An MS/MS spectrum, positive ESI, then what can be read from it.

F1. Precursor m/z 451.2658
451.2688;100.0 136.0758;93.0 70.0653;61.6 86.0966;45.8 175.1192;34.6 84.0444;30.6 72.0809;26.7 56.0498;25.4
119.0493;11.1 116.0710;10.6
Ion formula probably C21H35N6O5+. This spectrum alone may not be enough to confirm it. Eluted at 62 s.
Annotated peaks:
- 451.2688 C21H35N6O5+ precursor
- 175.1192 C6H15N4O2+
- 136.0758 C8H10NO+
- 119.0493 C8H7O+
- 116.0710 C5H10NO2+
- 86.0966 C5H12N+
- 84.0444 C4H6NO+
- 72.0809 C4H10N+
- 70.0653 C4H8N+
- 56.0498 C3H6N+

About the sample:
Mass spectrometer: Q Exactive
Run type: pooled QC
Method: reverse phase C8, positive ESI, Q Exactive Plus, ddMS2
Title: Mice GIMap Large-Intestine Positive
